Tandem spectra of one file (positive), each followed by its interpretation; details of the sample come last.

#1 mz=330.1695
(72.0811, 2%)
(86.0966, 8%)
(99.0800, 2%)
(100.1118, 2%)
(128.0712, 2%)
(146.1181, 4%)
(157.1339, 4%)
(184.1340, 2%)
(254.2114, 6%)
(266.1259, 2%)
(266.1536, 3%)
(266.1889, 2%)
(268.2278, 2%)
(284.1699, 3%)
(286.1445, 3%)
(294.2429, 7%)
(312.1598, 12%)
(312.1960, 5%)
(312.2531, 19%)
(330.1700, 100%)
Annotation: Neutral losses: H2O to 312.1598, CH2O2 + H2O to 266.1536. By mass alone: 157.1339 C8H17N2O+, 100.1118 C6H14N+, 99.0800 C6H11O+, 86.0966 C5H12N+, 72.0811 C4H10N+. Elutes at 3.3 min.

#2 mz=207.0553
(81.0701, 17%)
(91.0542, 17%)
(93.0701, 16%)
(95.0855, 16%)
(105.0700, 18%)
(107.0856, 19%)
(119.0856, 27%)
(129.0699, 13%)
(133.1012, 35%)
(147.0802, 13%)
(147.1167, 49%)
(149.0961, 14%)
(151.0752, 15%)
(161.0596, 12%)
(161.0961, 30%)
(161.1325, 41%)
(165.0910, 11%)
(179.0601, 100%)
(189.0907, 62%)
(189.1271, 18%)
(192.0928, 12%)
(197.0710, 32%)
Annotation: Tentative composition C13H7N2O+. This spectrum alone may not be enough to confirm it. Much of the strong signal is not assigned to this ion. Elutes at 4.3 min.

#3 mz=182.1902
(55.0547, 7%) <C4H7+>
(61.0110, 3%)
(67.0545, 4%) <C5H7+>
(69.0703, 6%) <C5H9+>
(70.0655, 7%) <C4H8N+>
(79.0544, 5%) <C6H7+>
(81.0700, 6%) <C6H9+>
(83.0857, 9%) <C6H11+ loss of C6H13N>
(84.0447, 4%)
(91.0541, 3%)
(95.0854, 9%) <C7H11+ loss of C5H13N>
(112.1123, 3%) <C7H14N+ loss of C5H10>
(121.1009, 5%)
(122.0964, 4%)
(122.1045, 14%)
(134.0601, 5%)
(136.0757, 4%)
(182.1902, 100%) <C12H24N+ precursor>
Annotation: Tentative composition C12H24N+. Elutes at 4.3 min.

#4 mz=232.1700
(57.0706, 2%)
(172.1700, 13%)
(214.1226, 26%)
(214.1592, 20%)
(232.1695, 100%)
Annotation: Ion formula C15H22NO+; adduct and structure open. A better scan would help confirm this. Elutes at 3.4 min.

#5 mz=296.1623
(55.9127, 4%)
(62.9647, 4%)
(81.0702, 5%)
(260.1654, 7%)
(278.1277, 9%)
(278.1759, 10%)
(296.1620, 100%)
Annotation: Tentative composition C14H27KNO3+. Another ion of the same compound would help confirm this. Elutes at 3.3 min.

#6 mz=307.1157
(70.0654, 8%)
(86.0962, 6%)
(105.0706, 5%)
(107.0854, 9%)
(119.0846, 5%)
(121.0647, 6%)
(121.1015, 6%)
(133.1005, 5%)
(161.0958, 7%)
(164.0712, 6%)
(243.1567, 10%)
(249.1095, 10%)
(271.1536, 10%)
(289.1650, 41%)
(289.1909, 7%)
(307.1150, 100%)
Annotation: By mass alone: 161.0958 C11H13O+, 121.0647 C8H9O+, 107.0854 C8H11+, 86.0962 C5H12N+, 70.0654 C4H8N+. Elutes at 3.0 min.

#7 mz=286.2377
(55.0548, 3%)
(56.0499, 3%)
(69.0702, 2%)
(91.0542, 1%)
(95.0856, 2%)
(100.1120, 1%)
(102.0913, 3%)
(109.1010, 7%) <C8H13+>
(111.1168, 1%)
(114.1277, 100%) <C7H16N+>
(121.0640, 1%)
(135.1174, 1%)
(137.0954, 1%)
(154.1226, 29%) <C9H16NO+>
(162.8985, 1%)
(172.1331, 71%) <C9H18NO2+>
(173.1174, 1%)
(226.1306, 1%)
(240.1809, 2%)
(254.0870, 1%)
(268.1758, 2%)
(286.2396, 4%) <C16H32NO3+ precursor>
Annotation: C16H32NO3+; most likely C16H31NO3 as [M+H]+. No structure assigned. Elutes at 4.0 min.

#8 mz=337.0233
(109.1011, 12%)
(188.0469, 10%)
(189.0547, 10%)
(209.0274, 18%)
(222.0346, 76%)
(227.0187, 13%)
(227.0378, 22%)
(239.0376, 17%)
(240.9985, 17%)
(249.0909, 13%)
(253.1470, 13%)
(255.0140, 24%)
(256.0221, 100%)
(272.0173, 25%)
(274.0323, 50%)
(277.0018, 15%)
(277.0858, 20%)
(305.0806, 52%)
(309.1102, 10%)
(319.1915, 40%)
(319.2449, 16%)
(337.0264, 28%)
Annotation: Probably not a sample metabolite as such: calcium adduct ion, CaC13H13O8+. Elutes at 3.7 min.

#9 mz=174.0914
(91.0543, 1%)
(103.0540, 4%) <C8H7+ loss of C3H5NO>
(118.0651, 21%) <C8H8N+ loss of C3H4O>
(130.0650, 3%) <C9H8N+ loss of C2H4O>
(131.0492, 28%) <C9H7O+ loss of C2H5N>
(131.1179, 1%)
(132.0888, 1%)
(146.0600, 6%) <C9H8NO+ loss of C2H4>
(159.0805, 1%)
(174.0913, 100%) <C11H12NO+ precursor>
Annotation: [M+H-H2O]+ of C11H13NO2; best candidate, uncertain: 2-aminoethyl 3-phenylprop-2-enoate, NCCOC(=O)C=Cc1ccccc1. Elutes at 3.1 min.
Possible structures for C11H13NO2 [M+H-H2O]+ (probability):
2-aminoethyl 3-phenylprop-2-enoate, NCCOC(=O)C=Cc1ccccc1 0.58
Idrocilamide, O=C(C=Cc1ccccc1)NCCO 0.15
none of these 0.27

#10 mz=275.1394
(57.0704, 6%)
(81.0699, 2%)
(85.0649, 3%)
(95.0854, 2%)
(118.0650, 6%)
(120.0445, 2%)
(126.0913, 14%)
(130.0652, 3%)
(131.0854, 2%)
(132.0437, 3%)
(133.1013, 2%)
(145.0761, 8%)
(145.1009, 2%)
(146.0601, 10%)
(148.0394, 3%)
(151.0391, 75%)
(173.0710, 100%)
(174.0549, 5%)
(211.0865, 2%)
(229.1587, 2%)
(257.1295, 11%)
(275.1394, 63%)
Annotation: Neutral losses: H2O to 257.1295. Candidate ion formulas, none certain: C15H19N2O3+ 0.86. If right, neutral C15H18N2O3, [M+H]+. Assuming C15H19N2O3+: fragments: 174.0549 C10H8NO2+, 173.0710 C10H9N2O+, 151.0391 C8H7O3+, 146.0601 C9H8NO+, 145.0761 C9H9N2+, 126.0913 C7H12NO+, 118.0650 C8H8N+, 57.0704 C4H9+. Elutes at 3.6 min.

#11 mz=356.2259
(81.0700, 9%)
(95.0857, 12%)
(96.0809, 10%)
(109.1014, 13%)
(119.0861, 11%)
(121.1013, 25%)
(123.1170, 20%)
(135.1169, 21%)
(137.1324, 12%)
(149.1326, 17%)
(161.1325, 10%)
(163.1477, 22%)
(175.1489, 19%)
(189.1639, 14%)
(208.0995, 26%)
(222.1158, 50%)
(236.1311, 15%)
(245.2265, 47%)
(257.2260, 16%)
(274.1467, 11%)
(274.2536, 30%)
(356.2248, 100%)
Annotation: By mass alone: 163.1477 C12H19+, 161.1325 C12H17+, 149.1326 C11H17+, 137.1324 C10H17+, 135.1169 C10H15+, 123.1170 C9H15+, 109.1014 C8H13+, 96.0809 C6H10N+, 95.0857 C7H11+, 81.0700 C6H9+. Candidate ion formulas, none certain: C19H34NO3S+ 0.27. Elutes at 3.5 min.

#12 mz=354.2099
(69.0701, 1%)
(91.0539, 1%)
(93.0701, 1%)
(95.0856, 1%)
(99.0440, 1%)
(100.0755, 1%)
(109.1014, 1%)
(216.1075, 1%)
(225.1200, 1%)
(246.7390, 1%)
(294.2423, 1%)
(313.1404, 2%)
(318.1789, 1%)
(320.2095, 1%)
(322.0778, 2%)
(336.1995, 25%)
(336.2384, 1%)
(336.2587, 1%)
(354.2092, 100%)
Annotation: Neutral losses: H2O to 336.1995. Candidate ion formulas, none certain: C19H32NO3S+ 0.88. If right, neutral C19H31NO3S, [M+H]+. Assuming C19H32NO3S+: fragment formulas: 336.1995 C19H30NO2S+, 294.2423 C18H32NO2+, 100.0755 C5H10NO+, 99.0440 C5H7O2+, 95.0856 C7H11+, 91.0539 C7H7+, 69.0701 C5H9+. Elutes at 4.3 min.

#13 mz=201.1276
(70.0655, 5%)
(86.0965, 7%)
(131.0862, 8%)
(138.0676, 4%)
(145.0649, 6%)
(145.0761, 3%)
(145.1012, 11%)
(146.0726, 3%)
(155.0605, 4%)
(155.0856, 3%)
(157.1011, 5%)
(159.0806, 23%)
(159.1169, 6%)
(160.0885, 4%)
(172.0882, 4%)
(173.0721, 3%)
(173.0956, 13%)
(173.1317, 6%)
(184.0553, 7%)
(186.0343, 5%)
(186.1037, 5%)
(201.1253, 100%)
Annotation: Neutral losses: CO to 173.1317, C2H4 to 173.0956, C3H6 to 159.0806, C4H8 to 145.0649. By mass alone: 173.0956 C12H13O+, 157.1011 C12H13+, 155.0856 C12H11+, 145.0761 C9H9N2+. Elutes at 3.1 min.

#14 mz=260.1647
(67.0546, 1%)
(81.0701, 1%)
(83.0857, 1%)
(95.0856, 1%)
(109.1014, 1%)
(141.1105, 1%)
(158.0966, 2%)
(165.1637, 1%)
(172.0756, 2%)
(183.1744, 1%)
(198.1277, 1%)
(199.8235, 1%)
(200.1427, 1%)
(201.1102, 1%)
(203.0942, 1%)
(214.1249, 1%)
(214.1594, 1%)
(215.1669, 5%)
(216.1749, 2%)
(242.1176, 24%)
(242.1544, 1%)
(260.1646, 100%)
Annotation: Tentative composition C16H22NO2+. Elutes at 3.4 min.

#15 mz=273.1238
(57.0703, 12%) <C4H9+>
(85.0647, 2%) <C5H9O+>
(95.0854, 1%)
(120.0442, 2%)
(126.0912, 4%) <C7H12NO+>
(143.0603, 1%)
(145.0759, 14%) <C9H9N2+>
(145.1006, 2%)
(146.0598, 2%) <C9H8NO+>
(157.1015, 1%)
(171.0552, 4%) <C10H7N2O+>
(171.1166, 2%)
(185.1324, 1%)
(189.0657, 47%) <C10H9N2O2+ loss of C5H8O>
(213.1275, 2%)
(227.1433, 2%)
(227.1790, 3%)
(231.1016, 1%)
(245.1531, 1%)
(255.1363, 1%)
(255.1733, 1%)
(273.1233, 100%) <C15H17N2O3+ precursor>
Annotation: C15H17N2O3+; most likely C15H16N2O3 as [M+H]+. No structure assigned. Elutes at 3.9 min.

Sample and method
Source given for the study: environmental samples
Mass spectrometer: Q Exactive
Method: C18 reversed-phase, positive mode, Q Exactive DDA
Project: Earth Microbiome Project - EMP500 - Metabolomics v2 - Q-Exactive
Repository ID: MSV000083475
